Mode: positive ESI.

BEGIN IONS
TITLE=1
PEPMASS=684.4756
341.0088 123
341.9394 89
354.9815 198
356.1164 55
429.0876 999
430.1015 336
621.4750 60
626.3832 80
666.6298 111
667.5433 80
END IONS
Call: Tentative composition C34H71NO10P+. Some main peaks are unassigned, so the spectrum may be mixed. Elutes at 2000 s.

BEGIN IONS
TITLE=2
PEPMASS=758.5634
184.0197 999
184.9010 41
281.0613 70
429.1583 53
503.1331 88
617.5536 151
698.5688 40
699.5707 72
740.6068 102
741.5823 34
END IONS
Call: Tentative composition C42H81NO8P+. Elutes at 2004 s.

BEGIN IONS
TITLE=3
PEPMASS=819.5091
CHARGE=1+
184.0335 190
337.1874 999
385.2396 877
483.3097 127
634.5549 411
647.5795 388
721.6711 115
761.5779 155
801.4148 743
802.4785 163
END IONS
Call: Tentative composition C46H76O10P+. Another ion of the same compound would help confirm this. Elutes at 2022 s.

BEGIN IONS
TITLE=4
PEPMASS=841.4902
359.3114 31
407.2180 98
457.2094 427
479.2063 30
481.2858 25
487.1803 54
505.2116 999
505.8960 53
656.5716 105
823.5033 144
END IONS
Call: Tentative composition C46H75NaO10P+. This scan alone may not settle the call. Elutes at 2027 s.

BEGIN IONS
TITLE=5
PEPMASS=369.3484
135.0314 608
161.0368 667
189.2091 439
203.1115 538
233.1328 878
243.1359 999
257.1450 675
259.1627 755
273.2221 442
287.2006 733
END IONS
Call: Composition C27H45+; not identified further. This scan alone may not settle the call. Some main peaks are unassigned, so the spectrum may be mixed. Elutes at 2020 s.

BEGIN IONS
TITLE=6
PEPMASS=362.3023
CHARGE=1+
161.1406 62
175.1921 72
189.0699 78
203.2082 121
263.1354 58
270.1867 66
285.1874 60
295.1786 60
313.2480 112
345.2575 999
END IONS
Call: Tentative composition C23H40NO2+. Some main peaks are unassigned, so the spectrum may be mixed. Elutes at 2008 s.

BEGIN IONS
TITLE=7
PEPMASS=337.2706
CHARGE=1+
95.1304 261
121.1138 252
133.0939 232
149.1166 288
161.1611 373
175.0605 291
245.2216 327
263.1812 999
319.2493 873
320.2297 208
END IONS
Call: Tentative composition C21H37O3+. Some main peaks are unassigned, so the spectrum may be mixed. Elutes at 2022 s.

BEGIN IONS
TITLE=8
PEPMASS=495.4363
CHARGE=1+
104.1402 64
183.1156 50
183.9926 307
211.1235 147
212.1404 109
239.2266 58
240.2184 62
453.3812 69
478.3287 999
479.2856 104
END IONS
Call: Tentative composition C31H59O4+. This scan alone may not settle the call. Some main peaks are unassigned, so the spectrum may be mixed. Elutes at 1995 s.

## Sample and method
Sample origin: Mus musculus
Study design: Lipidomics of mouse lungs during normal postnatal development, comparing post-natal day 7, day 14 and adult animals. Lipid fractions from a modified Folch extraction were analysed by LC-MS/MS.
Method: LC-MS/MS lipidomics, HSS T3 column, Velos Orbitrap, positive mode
Strain: C57BL/6J
Material: lung
Title: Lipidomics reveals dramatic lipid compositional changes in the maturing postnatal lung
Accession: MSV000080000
